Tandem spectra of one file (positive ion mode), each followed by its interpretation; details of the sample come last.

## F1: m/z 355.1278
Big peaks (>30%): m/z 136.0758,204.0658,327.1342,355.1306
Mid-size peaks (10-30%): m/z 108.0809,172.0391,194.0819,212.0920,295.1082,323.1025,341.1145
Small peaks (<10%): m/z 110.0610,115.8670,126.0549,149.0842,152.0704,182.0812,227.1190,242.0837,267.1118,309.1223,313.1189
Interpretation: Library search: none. No confident formula. Precursor loses CH4O to 323.1025. Low-mass fragments fit 152.0704 C8H10NO2+, 136.0758 C8H10NO+, 126.0549 C6H8NO2+, 108.0809 C7H10N+. It comes off at 197 s.

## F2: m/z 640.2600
Big peaks (>30%): m/z 107.0492 [C7H7O+],145.1013 [C11H13+],173.0964 [C12H13O+],187.1119 [C13H15O+],215.1071 [C14H15O2+],233.1175 [C14H17O3+]
Mid-size peaks (10-30%): m/z 105.0699 [C8H9+],121.0649 [C8H9O+],133.0647 [C9H9O+],145.0651 [C10H9O+],159.0809 [C11H11O+],159.1171 [C12H15+],197.0964 [C14H13O+],205.1227 [C13H17O2+],239.1073 [C16H15O2+],279.1382 [C19H19O2+],321.1491 [C21H21O3+],337.1302 [C20H19NO4+•],355.1405
Small peaks (<10%): m/z 171.0808 [C12H11O+],199.1121 [C14H15O+],225.0914 [C15H13O2+]
Interpretation: C30H42NO14+; most likely C30H38O14 as [M+NH4]+. No structure assigned. It comes off at 199 s.

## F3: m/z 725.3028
Big peaks (>30%): m/z 194.0814 [C10H12NO3+],204.0657 [C11H10NO3+],212.0920 [C10H14NO4+],568.2210 [C33H32N2O7+•]
Mid-size peaks (10-30%): m/z 152.0710 [C8H10NO2+],172.0394 [C10H6NO2+],182.0814 [C9H12NO3+],341.1494 [C19H21N2O4+],536.1928 [C29H30NO9+ (loss of C7H15N3O3)],567.2148 [C33H31N2O7+ (loss of C3H14N2O5)]
Small peaks (<10%): m/z 287.1037 [C15H15N2O4+],305.1129 [C15H17N2O5+]
Interpretation: Tentative composition C36H45N4O12+. This ion alone may not settle the call. It comes off at 202 s.

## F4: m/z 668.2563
Big peaks (>30%): m/z 173.0964 [C12H13O+],187.1119 [C13H15O+],215.1070 [C14H15O2+],233.1175 [C14H17O3+]
Mid-size peaks (10-30%): m/z 105.0700 [C8H9+],121.0649 [C8H9O+],133.0649 [C9H9O+],145.1013 [C11H13+],159.1171 [C12H15+],197.0963 [C14H13O+],205.1225 [C13H17O2+],337.1281 [C17H21O7+]
Small peaks (<10%): m/z 93.0699 [C7H9+],97.0649 [C6H9O+],107.0492 [C7H7O+],125.0599 [C7H9O2+],143.0704 [C7H11O3+],145.0650 [C10H9O+],158.0728,159.0804 [C11H11O+],169.1013 [C13H13+],355.1396 [C17H23O8+]
Interpretation: C31H42NO15+; most likely C31H38O15 as [M+NH4]+. No structure assigned. It comes off at 203 s.

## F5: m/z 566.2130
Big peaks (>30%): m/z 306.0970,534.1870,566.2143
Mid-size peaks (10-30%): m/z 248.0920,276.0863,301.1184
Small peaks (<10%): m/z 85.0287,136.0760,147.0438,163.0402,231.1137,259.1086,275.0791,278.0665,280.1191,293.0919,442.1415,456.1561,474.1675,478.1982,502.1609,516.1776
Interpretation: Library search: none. No confident formula. Precursor loses CH4O to 534.1870. Low-mass fragments fit 136.0760 C8H10NO+, 85.0287 C4H5O2+. It comes off at 204 s.

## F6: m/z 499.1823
Big peaks (>30%): m/z 105.0701 [C8H9+],111.0806 [C7H11O+],145.1013 [C11H13+],159.1173 [C12H15+],173.0965 [C12H13O+],187.1123 [C13H15O+],215.1072 [C14H15O2+],233.1165
Mid-size peaks (10-30%): m/z 107.0857 [C8H11+],121.0650 [C8H9O+],123.0808 [C8H11O+],133.0652 [C9H9O+],135.0803 [C9H11O+],139.0757 [C8H11O2+],183.1171 [C14H15+],197.0967 [C14H13O+],205.1229 [C13H17O2+],315.0975,369.2061,387.2159,435.1413,481.2968
Interpretation: Tentative composition C23H31O12+. It comes off at 205 s.

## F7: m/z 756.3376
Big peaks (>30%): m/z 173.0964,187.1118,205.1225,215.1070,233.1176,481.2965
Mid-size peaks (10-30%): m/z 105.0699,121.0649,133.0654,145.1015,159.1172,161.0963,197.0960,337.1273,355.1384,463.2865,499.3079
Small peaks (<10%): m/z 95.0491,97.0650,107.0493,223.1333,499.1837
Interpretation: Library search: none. Tentative formulas, best first: C43H50NO11+, score 0.10. Low-mass fragments fit 159.1172 C12H15+, 145.1015 C11H13+, 121.0649 C8H9O+, 107.0493 C7H7O+, 105.0699 C8H9+, 97.0650 C6H9O+, 95.0491 C6H7O+. It comes off at 206 s.

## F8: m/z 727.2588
Big peaks (>30%): m/z 480.1532 [C26H23N3NaO5+],539.1677,570.1851 [C29H29N3NaO8+ (loss of C7H11NO3)],571.1935,727.2581 [C36H40N4NaO11+ precursor]
Mid-size peaks (10-30%): m/z 452.1598,495.1764 [C26H27N2O8+],524.1448,556.1671 [C25H29N2NaO11+•]
Small peaks (<10%): m/z 161.0603 [C10H9O2+],172.0735,173.0963 [C12H13O+],177.0547 [C10H9O3+],187.1116 [C13H15O+],215.1078 [C14H15O2+],216.1092,391.0903 [C19H16N2NaO6+],450.1384,482.1666 [C22H28NO11+],512.1804 [C27H27N3NaO6+],540.1734,690.4476
Interpretation: Tentative composition C36H40N4NaO11+. This ion alone may not settle the call. It comes off at 208 s.

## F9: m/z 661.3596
Big peaks (>30%): m/z 95.0492 [C6H7O+],97.0650 [C6H9O+],111.0806 [C7H11O+],123.0803 [C8H11O+],133.1015 [C10H13+],137.0962 [C9H13O+],159.1171 [C12H15+],161.0963 [C11H13O+],187.1114 [C13H15O+],643.3495 [C36H51O10+ (loss of H2O)]
Mid-size peaks (10-30%): m/z 105.0701 [C8H9+],109.1013 [C8H13+],121.1015 [C9H13+],139.0754 [C8H11O2+],149.0965 [C10H13O+],165.0911 [C10H13O2+],171.1170 [C13H15+],175.1121 [C12H15O+],325.2166 [C22H29O2+],341.2128,463.2841 [C30H39O4+ (loss of C6H14O7)],625.3365 [C36H49O9+ (loss of 2 H2O)]
Interpretation: C36H53O11+; most likely C36H52O11 as [M+H]+. No structure assigned. Likely class: Steroids and steroid derivatives. It comes off at 209 s.

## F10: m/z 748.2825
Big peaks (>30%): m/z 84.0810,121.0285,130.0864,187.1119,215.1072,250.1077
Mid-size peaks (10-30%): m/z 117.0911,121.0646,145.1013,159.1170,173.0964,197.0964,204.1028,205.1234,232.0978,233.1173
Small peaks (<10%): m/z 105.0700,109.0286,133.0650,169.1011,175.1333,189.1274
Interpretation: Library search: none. Tentative formulas, best first: C36H46NO16+, score 0.74. Assuming C36H46NO16+: peaks explained: 250.1077 C13H16NO4+, 233.1173 C14H17O3+, 232.0978 C13H14NO3+, 215.1072 C14H15O2+, 205.1234 C13H17O2+, 204.1028 C12H14NO2+, 197.0964 C14H13O+, 189.1274 C13H17O+, 187.1119 C13H15O+, 175.1333 C9H19O3+, 173.0964 C12H13O+, 169.1011 C13H13+, 159.1170 C12H15+, 145.1013 C11H13+, 133.0650 C9H9O+, 121.0646 C8H9O+, 121.0285 C7H5O2+, 117.0911 C6H13O2+, 109.0286 C6H5O2+, 105.0700 C8H9+. It comes off at 209 s.

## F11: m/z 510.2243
Big peaks (>30%): m/z 108.0809 [C7H10N+],150.0915 [C9H12NO+],309.1234 [C18H17N2O3+],478.1981 [C26H28N3O6+ (loss of CH4O)]
Mid-size peaks (10-30%): m/z 168.0658 [C8H10NO3+],174.0552 [C10H8NO2+],190.0500 [C10H8NO3+],204.0657 [C11H10NO3+],206.0815 [C11H12NO3+],281.1288 [C17H17N2O2+],327.1341 [C18H19N2O4+ (loss of C9H13NO3)],341.1136 [C18H17N2O5+ (loss of C9H15NO2)]
Small peaks (<10%): m/z 146.0601 [C9H8NO+],172.0391 [C10H6NO2+],289.0533,313.1191 [C17H17N2O4+ (loss of C10H15NO3)],323.1029 [C18H15N2O4+ (loss of C9H17NO3)],359.1238 [C18H19N2O6+ (loss of C9H13NO)],373.1401 [C19H21N2O6+ (loss of C8H11NO)],436.1854,492.2121 [C27H30N3O6+ (loss of H2O)],496.2073 [C26H30N3O7+ (loss of CH2)]
Interpretation: Tentative composition C27H32N3O7+. It comes off at 209 s.

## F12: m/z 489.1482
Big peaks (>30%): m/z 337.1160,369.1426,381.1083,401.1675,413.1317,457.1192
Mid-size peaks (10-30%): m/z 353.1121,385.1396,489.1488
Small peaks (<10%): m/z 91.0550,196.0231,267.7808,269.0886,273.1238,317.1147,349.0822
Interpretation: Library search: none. No confident formula. It comes off at 212 s.

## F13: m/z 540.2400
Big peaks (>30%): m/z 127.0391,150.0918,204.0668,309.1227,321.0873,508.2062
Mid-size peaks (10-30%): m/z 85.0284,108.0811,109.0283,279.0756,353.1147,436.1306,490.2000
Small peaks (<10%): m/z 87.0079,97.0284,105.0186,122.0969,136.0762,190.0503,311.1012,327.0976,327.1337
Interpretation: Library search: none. No confident formula. Low-mass fragments fit 150.0918 C9H12NO+, 136.0762 C8H10NO+, 127.0391 C6H7O3+, 122.0969 C8H12N+, 109.0283 C6H5O2+, 108.0811 C7H10N+, 105.0186 C3H5O4+, 97.0284 C5H5O2+, 87.0079 C3H3O3+, 85.0284 C4H5O2+. It comes off at 212 s.

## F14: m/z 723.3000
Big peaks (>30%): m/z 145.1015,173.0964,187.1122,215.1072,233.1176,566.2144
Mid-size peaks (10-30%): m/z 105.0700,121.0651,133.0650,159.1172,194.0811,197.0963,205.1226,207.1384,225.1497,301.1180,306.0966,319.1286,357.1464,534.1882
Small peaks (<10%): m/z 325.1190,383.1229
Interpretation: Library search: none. No confident formula. Low-mass fragments fit 159.1172 C12H15+, 145.1015 C11H13+, 121.0651 C8H9O+, 105.0700 C8H9+. It comes off at 213 s.

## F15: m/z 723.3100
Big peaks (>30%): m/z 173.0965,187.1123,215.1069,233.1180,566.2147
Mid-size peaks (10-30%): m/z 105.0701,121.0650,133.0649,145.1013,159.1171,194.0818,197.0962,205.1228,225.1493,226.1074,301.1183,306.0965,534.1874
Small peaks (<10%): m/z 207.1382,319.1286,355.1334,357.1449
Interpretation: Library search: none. No confident formula. Low-mass fragments fit 159.1171 C12H15+, 145.1013 C11H13+, 121.0650 C8H9O+, 105.0701 C8H9+. It comes off at 214 s.

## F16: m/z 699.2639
Big peaks (>30%): m/z 179.0557,361.0803 [C18H14N2NaO5+],699.2587 [C35H40N4NaO10+ precursor]
Mid-size peaks (10-30%): m/z 317.0923 [C19H13N2O3+],393.1052,467.1827,623.2449,667.2379 [C34H36N4NaO9+ (loss of CH4O)]
Small peaks (<10%): m/z 127.9107,148.0373 [C6H7NNaO2+],205.2058,215.1060 [C14H15O2+],263.0789 [C14H12N2NaO2+],263.9922,270.2797,395.1588 [C20H24N2NaO5+],473.1544 [C21H26N2NaO9+],518.1492
Interpretation: Tentative composition C35H40N4NaO10+. This ion alone may not settle the call. It comes off at 217 s.

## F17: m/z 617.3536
Big peaks (>30%): m/z 573.3619 [C28H54NaO10+ (loss of CO2)],617.3517 [C29H54NaO12+ precursor]
Mid-size peaks (10-30%): m/z 599.3391 [C29H52NaO11+ (loss of H2O)]
Small peaks (<10%): m/z 369.2988 [C20H42NaO4+],513.3430 [C28H49O8+ (loss of CH5NaO4)],525.3386,531.3497 [C26H52NaO9+ (loss of C3H2O3)],555.3496 [C28H52NaO9+ (loss of CH2O3)]
Interpretation: C29H54NaO12+; most likely C29H54O12 as [M+Na]+. No structure assigned. It comes off at 219 s.

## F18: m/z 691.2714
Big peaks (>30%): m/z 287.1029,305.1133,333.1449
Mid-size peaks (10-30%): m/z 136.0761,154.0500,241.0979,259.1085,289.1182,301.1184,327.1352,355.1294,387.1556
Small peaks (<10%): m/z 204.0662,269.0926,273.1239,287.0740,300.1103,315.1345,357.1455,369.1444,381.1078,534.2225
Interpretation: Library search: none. Tentative formulas, best first: C33H43N2O14+, score 0.28. Low-mass fragments fit 154.0500 C7H8NO3+, 136.0761 C8H10NO+. It comes off at 221 s.

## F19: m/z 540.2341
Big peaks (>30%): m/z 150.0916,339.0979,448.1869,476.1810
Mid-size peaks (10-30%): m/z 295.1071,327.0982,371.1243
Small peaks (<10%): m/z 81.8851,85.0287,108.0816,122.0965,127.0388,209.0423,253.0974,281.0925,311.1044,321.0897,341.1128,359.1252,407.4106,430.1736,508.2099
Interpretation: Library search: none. Tentative formulas, best first: C24H40NNaO9P+, score 0.27. Low-mass fragments fit 150.0916 C9H12NO+, 127.0388 C6H7O3+, 85.0287 C4H5O2+. It comes off at 228 s.

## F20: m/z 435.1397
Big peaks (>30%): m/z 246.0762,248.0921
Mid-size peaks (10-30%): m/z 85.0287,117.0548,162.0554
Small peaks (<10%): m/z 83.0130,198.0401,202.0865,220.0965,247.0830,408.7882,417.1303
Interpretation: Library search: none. Tentative formulas, best first: C20H23N2O9+, score 0.57. Top candidate: [M+H]+ of C20H22N2O9. Assuming C20H23N2O9+: fragment formulas: 417.1303 C20H21N2O8+, 248.0921 C13H14NO4+, 246.0762 C13H12NO4+, 162.0554 C9H8NO2+, 117.0548 C5H9O3+, 85.0287 C4H5O2+, 83.0130 C4H3O2+. It comes off at 229 s.

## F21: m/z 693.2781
Big peaks (>30%): m/z 339.0984 [C18H15N2O5+],371.1248 [C19H19N2O6+]
Mid-size peaks (10-30%): m/z 150.0918 [C9H12NO+],289.1202,311.1046,323.1041 [C6H19N4O11+],357.1092 [C18H17N2O6+],488.1839 [C29H28O7+•],520.2086 [C28H30N3O7+ (loss of C7H11NO4)]
Small peaks (<10%): m/z 122.0595,165.0925,166.0874 [C9H12NO2+],265.0964,271.1087 [C15H15N2O3+],321.0870 [C18H13N2O4+],327.2317 [C22H31O2+],338.0896,351.1004,488.8673,495.1649 [C27H27O9+ (loss of C8H14N4O2)],518.1937 [C28H28N3O7+ (loss of C7H13NO4)],658.2244
Interpretation: Tentative composition C35H41N4O11+. This ion alone may not settle the call. It comes off at 229 s.

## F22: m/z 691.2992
Big peaks (>30%): m/z 472.1501 [C26H22N3O6+],534.2240 [C29H32N3O7+ (loss of C7H11NO3)],535.2314 [C29H33N3O7+•]
Mid-size peaks (10-30%): m/z 150.0917 [C9H12NO+],293.0925 [C17H13N2O3+],339.1356,351.0981 [C19H15N2O5+],365.1130 [C20H17N2O5+],397.1401 [C21H21N2O6+],454.1411 [C26H20N3O5+],462.2032 [C26H28N3O5+],502.1984 [C28H28N3O6+ (loss of C8H15NO4)],552.2341 [C29H34N3O8+ (loss of C7H9NO2)],641.2614 [C35H37N4O8+ (loss of CH6O2)]
Small peaks (<10%): m/z 337.1190 [C19H17N2O4+],385.1395 [C20H21N2O6+],398.1474,474.2031 [C27H28N3O5+],504.1705,508.2458 [C28H34N3O6+ (loss of C8H9NO4)],520.2069 [C28H30N3O7+ (loss of C8H13NO3)],609.2352 [C34H33N4O7+ (loss of C2H10O3)]
Interpretation: Tentative composition C36H43N4O10+. It comes off at 231 s.

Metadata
Source: Cucumis melo
MS platform: q-exactive
Study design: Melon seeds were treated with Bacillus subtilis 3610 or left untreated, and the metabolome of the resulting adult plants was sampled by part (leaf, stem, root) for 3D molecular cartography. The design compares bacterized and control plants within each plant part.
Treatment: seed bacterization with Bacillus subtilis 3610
Time: 45 days plant
Material: leaf
Dataset: Bacterized plants 2 - control and 3610
Keywords: Bacillus, melon
